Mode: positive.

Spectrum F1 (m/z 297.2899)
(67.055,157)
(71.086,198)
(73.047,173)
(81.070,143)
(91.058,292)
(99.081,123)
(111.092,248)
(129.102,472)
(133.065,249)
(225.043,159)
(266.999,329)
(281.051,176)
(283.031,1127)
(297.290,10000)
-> Small ions: 111.092 C6H11N2+, 99.081 C6H11O+, 81.070 C6H9+, 71.086 C5H11+. No confident formula. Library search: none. Retention 257 s.

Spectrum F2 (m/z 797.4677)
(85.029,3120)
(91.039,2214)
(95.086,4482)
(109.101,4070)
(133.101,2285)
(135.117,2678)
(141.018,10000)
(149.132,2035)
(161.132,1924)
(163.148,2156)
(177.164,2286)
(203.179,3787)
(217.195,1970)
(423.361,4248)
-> [M+H]+ of C42H68O14; a weak lead is Soyasaponin III, CC1(C)CC(O)C2(C)CCC3(C)C(=CCC4C5(C)CCC(OC6OC(C(=O)O)C(O)C(O)C6OC6OC(CO)C(O)C(O)C6O)C(C)(CO)C5CCC43C)C2C1 or something close to it. (p = 0.52). Retention 266 s.
Possible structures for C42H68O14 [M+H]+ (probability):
- Soyasaponin III, CC1(C)CC(O)C2(C)CCC3(C)C(=CCC4C5(C)CCC(OC6OC(C(=O)O)C(O)C(O)C6OC6OC(CO)C(O)C(O)C6O)C(C)(CO)C5CCC43C)C2C1 0.29
- not listed 0.71
Peak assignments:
- 85.029 C4H5O2+
- 91.039 C3H7O3+
- 95.086 C7H11+
- 109.101 C8H13+
- 133.101 C10H13+
- 135.117 C10H15+
- 141.018 C6H5O4+
- 149.132 C11H17+
- 161.132 C12H17+
- 163.148 C12H19+
- 177.164 C13H21+
- 203.179 C15H23+
- 217.195 C16H25+

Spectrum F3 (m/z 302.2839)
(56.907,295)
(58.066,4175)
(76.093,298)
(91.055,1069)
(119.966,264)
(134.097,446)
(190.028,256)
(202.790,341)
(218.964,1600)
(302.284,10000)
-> Best ion formula, uncertain: C21H36N+. (p = 0.85). Retention 269 s.
Peak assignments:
- 58.066 C3H8N+
- 91.055 C7H7+
- 134.097 C9H12N+
- 302.284 C21H36N+ precursor

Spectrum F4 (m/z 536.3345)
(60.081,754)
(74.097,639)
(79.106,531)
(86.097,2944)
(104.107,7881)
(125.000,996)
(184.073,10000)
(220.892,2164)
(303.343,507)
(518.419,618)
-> Tentatively the lipid LPC 18:2;O (C26H50NO8P, [M+H]+). (p = 0.93). Retention 272 s.
Peak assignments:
- 60.081 C3H10N+
- 74.097 C4H12N+
- 86.097 C5H12N+
- 104.107 C5H14NO+
- 125.000 C2H6O4P+
- 184.073 C5H15NO4P+

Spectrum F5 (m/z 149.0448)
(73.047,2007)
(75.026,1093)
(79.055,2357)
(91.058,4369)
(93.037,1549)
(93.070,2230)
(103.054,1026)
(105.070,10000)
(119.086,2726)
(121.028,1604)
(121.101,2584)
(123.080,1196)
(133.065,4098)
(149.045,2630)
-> Small ions: 79.055 C6H7+. No confident formula. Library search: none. Retention 274 s.

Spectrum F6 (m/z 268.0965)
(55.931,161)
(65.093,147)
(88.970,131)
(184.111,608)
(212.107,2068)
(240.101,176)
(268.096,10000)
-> The ion is C16H14NO3+. Class: Coumarins and derivatives. A better scan would help confirm this. (p = 0.95). Retention 278 s.
Possible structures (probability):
- Coumarin 343, O=C(O)c1cc2cc3c4c(c2oc1=O)CCCN4CCC3 as [M+H-H2O]+ 0.30
- Cc1cc(=O)oc2c1c(=O)n1c3c(cccc23)CCC1 as [M+H]+ 0.03
- not listed 0.67
Peak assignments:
- 212.107 C14H14NO+ (loss of C2O2)
- 268.096 C16H14NO3+ precursor

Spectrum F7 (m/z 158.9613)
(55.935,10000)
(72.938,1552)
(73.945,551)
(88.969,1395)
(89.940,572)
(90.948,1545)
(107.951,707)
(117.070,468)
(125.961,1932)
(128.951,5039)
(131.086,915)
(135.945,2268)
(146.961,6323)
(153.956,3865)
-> Likely inorganic or metal-containing ion. (p = 0.80). Retention 281 s.

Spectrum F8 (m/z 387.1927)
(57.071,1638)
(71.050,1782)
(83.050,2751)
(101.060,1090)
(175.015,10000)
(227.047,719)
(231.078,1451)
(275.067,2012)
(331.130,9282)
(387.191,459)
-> Best ion formula, uncertain: C21H27N2O5+. (p = 0.75). Retention 285 s.
Peak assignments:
- 57.071 C4H9+
- 71.050 C4H7O+
- 83.050 C5H7O+
- 101.060 C5H9O2+
- 227.047 C12H7N2O3+
- 231.078 C12H11N2O3+
- 275.067 C13H11N2O5+
- 331.130 C17H19N2O5+ (loss of C4H8)
- 387.191 C21H27N2O5+ precursor

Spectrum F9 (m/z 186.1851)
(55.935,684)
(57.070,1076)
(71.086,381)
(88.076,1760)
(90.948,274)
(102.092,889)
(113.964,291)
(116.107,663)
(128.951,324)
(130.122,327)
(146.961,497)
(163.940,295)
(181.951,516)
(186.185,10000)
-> Likely undecanamide, CCCCCCCCCCC(N)=O or a close isomer (C11H23NO, [M+H]+). Class: Fatty Acyls. (p = 0.70). Retention 286 s.
Possible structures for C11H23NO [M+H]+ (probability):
- undecanamide, CCCCCCCCCCC(N)=O 0.70
- not listed 0.30
Peak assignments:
- 57.070 C4H9+
- 71.086 C5H11+
- 88.076 C4H10NO+ (loss of C7H14)
- 102.092 C5H12NO+ (loss of C6H12)
- 116.107 C6H14NO+ (loss of C5H10)
- 130.122 C7H16NO+ (loss of C4H8)
- 186.185 C11H24NO+ precursor

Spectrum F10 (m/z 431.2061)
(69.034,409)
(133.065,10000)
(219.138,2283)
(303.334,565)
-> Likely formula C24H30O7 ([M+H]+, ion C24H31O7+). Class: Benzene and substituted derivatives. (p = 0.86). Retention 287 s.
Peak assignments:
- 69.034 C4H5O+
- 133.065 C9H9O+
- 219.138 C14H19O2+

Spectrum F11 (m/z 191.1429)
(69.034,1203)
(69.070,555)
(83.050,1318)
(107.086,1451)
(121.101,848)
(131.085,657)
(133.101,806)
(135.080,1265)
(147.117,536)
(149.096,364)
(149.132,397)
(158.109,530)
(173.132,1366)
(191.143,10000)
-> Likely formula C13H18O ([M+H]+, ion C13H19O+). (p = 0.74). Retention 289 s.
Possible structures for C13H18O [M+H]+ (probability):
- 4-[(E)-but-2-enylidene]-3,5,5-trimethylcyclohex-2-en-1-one, CC=CC=C1C(C)=CC(=O)CC1(C)C 0.28
- Damascenone, CC=CC(=O)C1=C(C)C=CCC1(C)C 0.26
- 1,5,9-trimethylbicyclo[4.3.1]deca-4,8-dien-3-one, CC1=CC(=O)CC2(C)CC1CC=C2C 0.04
- 4,8,8a-trimethyl-1,4a,5,6-tetrahydronaphthalen-2-one, CC1=CC(=O)CC2(C)C(C)=CCCC12 0.04
- 5,5,7-trimethyl-3,4,4a,6-tetrahydronaphthalen-2-one, CC1=CC2=CC(=O)CCC2C(C)(C)C1 0.03
- not listed 0.35
Peak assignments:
- 69.034 C4H5O+
- 69.070 C5H9+
- 83.050 C5H7O+
- 107.086 C8H11+ (loss of C5H8O)
- 121.101 C9H13+ (loss of C4H6O)
- 131.085 C10H11+ (loss of C3H8O)
- 133.101 C10H13+ (loss of C3H6O)
- 135.080 C9H11O+ (loss of C4H8)
- 147.117 C11H15+ (loss of C2H4O)
- 149.096 C10H13O+ (loss of C3H6)
- 149.132 C11H17+ (loss of C2H2O)
- 158.109 C12H14+•
- 173.132 C13H17+ (loss of H2O)
- 191.143 C13H19O+ precursor

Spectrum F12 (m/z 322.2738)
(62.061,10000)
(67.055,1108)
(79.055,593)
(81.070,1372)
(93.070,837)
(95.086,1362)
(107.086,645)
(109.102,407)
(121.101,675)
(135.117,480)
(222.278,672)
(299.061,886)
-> Tentatively the lipid NAE 18:3 (C20H35NO2, [M+H]+). (p = 0.95). Retention 289 s.
Peak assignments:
- 62.061 C2H8NO+
- 67.055 C5H7+
- 79.055 C6H7+
- 81.070 C6H9+
- 93.070 C7H9+
- 95.086 C7H11+
- 107.086 C8H11+
- 109.102 C8H13+
- 121.101 C9H13+
- 135.117 C10H15+

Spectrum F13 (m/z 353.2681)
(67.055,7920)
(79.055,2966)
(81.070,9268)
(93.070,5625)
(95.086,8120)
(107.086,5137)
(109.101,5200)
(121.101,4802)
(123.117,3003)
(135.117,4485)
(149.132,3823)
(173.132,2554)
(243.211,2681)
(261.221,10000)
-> Tentatively the lipid MG 18:3 (C21H36O4, [M+H]+). (p = 0.57). Retention 293 s.
Peak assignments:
- 67.055 C5H7+
- 79.055 C6H7+
- 81.070 C6H9+
- 93.070 C7H9+
- 95.086 C7H11+
- 107.086 C8H11+
- 109.101 C8H13+
- 121.101 C9H13+
- 123.117 C9H15+
- 135.117 C10H15+
- 149.132 C11H17+
- 173.132 C13H17+
- 243.211 C18H27+
- 261.221 C18H29O+ (loss of C3H8O3)

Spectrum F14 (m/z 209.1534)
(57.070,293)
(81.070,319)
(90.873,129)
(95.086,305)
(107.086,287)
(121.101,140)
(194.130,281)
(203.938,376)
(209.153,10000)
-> The ion is C13H21O2+. (p = 0.96). Retention 294 s.
Peak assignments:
- 57.070 C4H9+
- 81.070 C6H9+
- 95.086 C7H11+
- 107.086 C8H11+
- 121.101 C9H13+ (loss of C4H8O2)
- 194.130 C12H18O2+•
- 209.153 C13H21O2+ precursor

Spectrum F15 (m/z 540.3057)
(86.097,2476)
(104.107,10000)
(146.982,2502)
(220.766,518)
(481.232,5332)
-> Likely formula C26H48NO7P ([M+Na]+, ion C26H48NNaO7P+). Class: Glycerophospholipids. (p = 0.97). Retention 297 s.
Peak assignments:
- 86.097 C5H12N+
- 104.107 C5H14NO+
- 146.982 C2H5NaO4P+

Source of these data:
Acquired on: Q Exactive HF
Run type: medium control
Dataset: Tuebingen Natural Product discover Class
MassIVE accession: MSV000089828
